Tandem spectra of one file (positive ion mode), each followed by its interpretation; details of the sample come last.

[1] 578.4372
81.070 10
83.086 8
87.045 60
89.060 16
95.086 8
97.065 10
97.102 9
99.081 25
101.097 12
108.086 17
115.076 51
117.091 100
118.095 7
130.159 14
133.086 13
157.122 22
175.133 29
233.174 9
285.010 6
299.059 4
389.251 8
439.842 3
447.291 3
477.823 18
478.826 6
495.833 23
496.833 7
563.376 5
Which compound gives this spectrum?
Small ions: 130.159 C8H20N+, 117.091 C6H13O2+, 115.076 C6H11O2+, 101.097 C6H13O+, 99.081 C6H11O+, 97.102 C7H13+, 97.065 C6H9O+, 95.086 C7H11+, 89.060 C4H9O2+, 87.045 C4H7O2+, 83.086 C6H11+, 81.070 C6H9+. Commonly read as 89.060 (polyethylene glycol unit), though other structures fit. Elutes at 4624 s.

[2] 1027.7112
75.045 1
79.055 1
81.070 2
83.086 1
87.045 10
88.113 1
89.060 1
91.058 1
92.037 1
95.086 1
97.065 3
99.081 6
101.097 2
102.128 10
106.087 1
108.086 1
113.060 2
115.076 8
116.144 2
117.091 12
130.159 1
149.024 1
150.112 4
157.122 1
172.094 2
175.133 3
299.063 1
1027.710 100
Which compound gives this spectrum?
Small ions: 130.159 C8H20N+, 116.144 C7H18N+, 115.076 C6H11O2+, 113.060 C6H9O2+, 106.087 C4H12NO2+, 102.128 C6H16N+, 101.097 C6H13O+, 99.081 C6H11O+, 97.065 C6H9O+, 95.086 C7H11+, 89.060 C4H9O2+, 88.113 C5H14N+, 87.045 C4H7O2+, 83.086 C6H11+, 81.070 C6H9+, 79.055 C6H7+, 75.045 C3H7O2+. Elutes at 4663 s.

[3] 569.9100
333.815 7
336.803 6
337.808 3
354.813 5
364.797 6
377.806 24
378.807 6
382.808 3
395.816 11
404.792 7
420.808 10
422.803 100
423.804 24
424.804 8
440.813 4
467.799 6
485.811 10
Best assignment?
Reads as inorganic or metal-containing ion. Confidence 0.80. Elutes at 4635 s.

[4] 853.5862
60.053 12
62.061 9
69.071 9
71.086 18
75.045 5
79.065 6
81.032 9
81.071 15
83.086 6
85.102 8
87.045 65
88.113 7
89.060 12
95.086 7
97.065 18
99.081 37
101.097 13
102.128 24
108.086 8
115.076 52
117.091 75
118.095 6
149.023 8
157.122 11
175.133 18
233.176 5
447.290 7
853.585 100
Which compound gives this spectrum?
Small ions: 117.091 C6H13O2+, 115.076 C6H11O2+, 102.128 C6H16N+, 101.097 C6H13O+, 99.081 C6H11O+, 97.065 C6H9O+, 95.086 C7H11+, 89.060 C4H9O2+, 88.113 C5H14N+, 87.045 C4H7O2+, 85.102 C6H13+, 83.086 C6H11+, 81.071 C6H9+, 75.045 C3H7O2+, 71.086 C5H11+, 69.071 C5H9+, 62.061 C2H8NO+. Commonly read as 89.060 (polyethylene glycol unit), though other structures fit. Elutes at 4678 s.

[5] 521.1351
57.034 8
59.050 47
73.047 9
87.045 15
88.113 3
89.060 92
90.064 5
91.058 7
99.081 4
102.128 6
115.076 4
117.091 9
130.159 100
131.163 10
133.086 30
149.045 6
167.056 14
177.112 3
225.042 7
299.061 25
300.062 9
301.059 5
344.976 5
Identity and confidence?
Small ions: 130.159 C8H20N+, 102.128 C6H16N+, 89.060 C4H9O2+, 87.045 C4H7O2+, 59.050 C3H7O+, 57.034 C3H5O+. Commonly read as 89.060 (polyethylene glycol unit), though other structures fit. Elutes at 4625 s.

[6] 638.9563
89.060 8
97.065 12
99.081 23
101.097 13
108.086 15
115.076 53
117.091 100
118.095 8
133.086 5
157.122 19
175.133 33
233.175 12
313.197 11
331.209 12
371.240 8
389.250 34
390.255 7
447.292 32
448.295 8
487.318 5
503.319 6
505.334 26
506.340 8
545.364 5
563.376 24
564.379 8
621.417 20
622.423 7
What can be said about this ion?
Small ions: 117.091 C6H13O2+, 115.076 C6H11O2+, 101.097 C6H13O+, 99.081 C6H11O+, 97.065 C6H9O+, 89.060 C4H9O2+. Elutes at 4635 s.

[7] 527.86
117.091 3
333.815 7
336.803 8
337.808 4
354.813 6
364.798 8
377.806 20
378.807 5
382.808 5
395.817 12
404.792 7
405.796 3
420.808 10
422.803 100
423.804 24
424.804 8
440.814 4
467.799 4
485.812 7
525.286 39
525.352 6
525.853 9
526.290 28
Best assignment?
Reads as inorganic or metal-containing ion. Confidence 0.80. Elutes at 4648 s.

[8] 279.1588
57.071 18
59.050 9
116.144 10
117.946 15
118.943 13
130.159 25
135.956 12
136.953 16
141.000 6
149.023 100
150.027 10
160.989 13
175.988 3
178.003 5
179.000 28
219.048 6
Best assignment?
Small ions: 130.159 C8H20N+, 116.144 C7H18N+, 59.050 C3H7O+, 57.071 C4H9+. Elutes at 4617 s.

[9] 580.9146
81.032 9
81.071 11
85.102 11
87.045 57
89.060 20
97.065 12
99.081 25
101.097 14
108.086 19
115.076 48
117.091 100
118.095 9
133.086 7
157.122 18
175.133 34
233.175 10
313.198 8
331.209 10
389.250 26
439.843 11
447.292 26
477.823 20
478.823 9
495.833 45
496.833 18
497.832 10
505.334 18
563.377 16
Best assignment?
Small ions: 117.091 C6H13O2+, 115.076 C6H11O2+, 101.097 C6H13O+, 99.081 C6H11O+, 97.065 C6H9O+, 89.060 C4H9O2+, 87.045 C4H7O2+, 85.102 C6H13+, 81.071 C6H9+. Commonly read as 89.060 (polyethylene glycol unit), though other structures fit. Elutes at 4681 s.

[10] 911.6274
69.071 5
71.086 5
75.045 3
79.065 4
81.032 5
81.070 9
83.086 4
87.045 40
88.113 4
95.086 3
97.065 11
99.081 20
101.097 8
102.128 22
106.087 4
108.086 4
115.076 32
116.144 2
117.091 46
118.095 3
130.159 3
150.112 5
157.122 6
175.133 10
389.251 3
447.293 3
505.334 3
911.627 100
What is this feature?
Small ions: 150.112 C6H16NO3+, 130.159 C8H20N+, 117.091 C6H13O2+, 116.144 C7H18N+, 115.076 C6H11O2+, 106.087 C4H12NO2+, 102.128 C6H16N+, 101.097 C6H13O+, 99.081 C6H11O+, 97.065 C6H9O+, 95.086 C7H11+, 88.113 C5H14N+, 87.045 C4H7O2+, 83.086 C6H11+, 81.070 C6H9+, 75.045 C3H7O2+, 71.086 C5H11+, 69.071 C5H9+. Elutes at 4644 s.

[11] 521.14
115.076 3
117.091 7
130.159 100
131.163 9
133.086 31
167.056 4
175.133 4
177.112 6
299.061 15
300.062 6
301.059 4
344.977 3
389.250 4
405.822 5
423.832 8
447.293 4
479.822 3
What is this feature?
Small ions: 130.159 C8H20N+, 117.091 C6H13O2+. Elutes at 4659 s.

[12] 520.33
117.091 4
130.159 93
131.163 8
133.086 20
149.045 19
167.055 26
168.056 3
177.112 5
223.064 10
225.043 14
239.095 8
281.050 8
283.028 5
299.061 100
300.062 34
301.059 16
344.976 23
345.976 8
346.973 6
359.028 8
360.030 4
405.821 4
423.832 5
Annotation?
Reads as siloxane background ion. A better scan would help confirm this. Confidence 0.93. Elutes at 4659 s.

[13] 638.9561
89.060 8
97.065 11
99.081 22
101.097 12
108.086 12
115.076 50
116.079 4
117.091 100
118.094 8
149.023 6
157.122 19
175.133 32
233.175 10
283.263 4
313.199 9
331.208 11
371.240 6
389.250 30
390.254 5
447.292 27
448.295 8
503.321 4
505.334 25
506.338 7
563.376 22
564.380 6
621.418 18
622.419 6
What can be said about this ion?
Small ions: 115.076 C6H11O2+, 101.097 C6H13O+, 99.081 C6H11O+, 97.065 C6H9O+, 89.060 C4H9O2+. Elutes at 4658 s.

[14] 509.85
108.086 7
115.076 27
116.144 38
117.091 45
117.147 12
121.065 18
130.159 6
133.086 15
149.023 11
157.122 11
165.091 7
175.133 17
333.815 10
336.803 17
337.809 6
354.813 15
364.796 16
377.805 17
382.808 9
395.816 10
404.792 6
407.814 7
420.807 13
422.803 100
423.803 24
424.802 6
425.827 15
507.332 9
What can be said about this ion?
Small ions: 130.159 C8H20N+, 117.091 C6H13O2+, 116.144 C7H18N+, 115.076 C6H11O2+. Elutes at 4660 s.

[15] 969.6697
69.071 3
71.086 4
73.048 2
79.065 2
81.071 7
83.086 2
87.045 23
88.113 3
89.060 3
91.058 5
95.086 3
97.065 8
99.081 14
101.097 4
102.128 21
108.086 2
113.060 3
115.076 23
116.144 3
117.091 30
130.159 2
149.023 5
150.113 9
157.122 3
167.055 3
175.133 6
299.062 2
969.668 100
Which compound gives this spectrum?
Small ions: 150.113 C6H16NO3+, 130.159 C8H20N+, 117.091 C6H13O2+, 116.144 C7H18N+, 115.076 C6H11O2+, 113.060 C6H9O2+, 102.128 C6H16N+, 101.097 C6H13O+, 99.081 C6H11O+, 97.065 C6H9O+, 95.086 C7H11+, 89.060 C4H9O2+, 88.113 C5H14N+, 87.045 C4H7O2+, 83.086 C6H11+, 81.071 C6H9+, 71.086 C5H11+, 69.071 C5H9+. Elutes at 4653 s.

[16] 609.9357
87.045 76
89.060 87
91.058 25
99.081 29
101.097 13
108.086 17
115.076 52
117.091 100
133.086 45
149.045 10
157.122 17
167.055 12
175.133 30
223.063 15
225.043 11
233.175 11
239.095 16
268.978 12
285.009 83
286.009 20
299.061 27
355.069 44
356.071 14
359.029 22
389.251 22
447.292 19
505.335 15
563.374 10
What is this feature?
Small ions: 117.091 C6H13O2+, 115.076 C6H11O2+, 101.097 C6H13O+, 99.081 C6H11O+, 89.060 C4H9O2+, 87.045 C4H7O2+. Commonly read as 89.060 (polyethylene glycol unit), though other structures fit. Elutes at 4635 s.

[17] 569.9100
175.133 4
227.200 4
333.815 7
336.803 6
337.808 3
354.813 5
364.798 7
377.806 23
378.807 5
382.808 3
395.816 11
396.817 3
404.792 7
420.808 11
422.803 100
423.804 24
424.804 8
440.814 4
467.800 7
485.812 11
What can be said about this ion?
Reads as inorganic or metal-containing ion. Confidence 0.80. Elutes at 4684 s.

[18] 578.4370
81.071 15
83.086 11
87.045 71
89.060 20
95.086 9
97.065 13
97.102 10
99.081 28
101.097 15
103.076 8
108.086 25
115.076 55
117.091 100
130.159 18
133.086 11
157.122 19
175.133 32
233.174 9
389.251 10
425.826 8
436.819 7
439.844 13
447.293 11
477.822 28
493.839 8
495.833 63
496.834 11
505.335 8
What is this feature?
Small ions: 130.159 C8H20N+, 117.091 C6H13O2+, 115.076 C6H11O2+, 103.076 C5H11O2+, 101.097 C6H13O+, 99.081 C6H11O+, 97.102 C7H13+, 97.065 C6H9O+, 95.086 C7H11+, 89.060 C4H9O2+, 87.045 C4H7O2+, 83.086 C6H11+, 81.071 C6H9+. Commonly read as 89.060 (polyethylene glycol unit), though other structures fit. Elutes at 4681 s.

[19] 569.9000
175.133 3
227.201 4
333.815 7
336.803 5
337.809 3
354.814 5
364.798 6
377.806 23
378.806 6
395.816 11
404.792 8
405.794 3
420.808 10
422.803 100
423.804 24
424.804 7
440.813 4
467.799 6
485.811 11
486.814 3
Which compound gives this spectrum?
Reads as inorganic or metal-containing ion. Confidence 0.65. Elutes at 4622 s.

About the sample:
Species: Theonella swinhoei
Mass spectrometer: Q Exactive
Preparation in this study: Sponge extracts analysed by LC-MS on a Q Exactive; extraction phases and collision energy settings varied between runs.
Data set: Theonella swinhoei (white chemotype)
Accession: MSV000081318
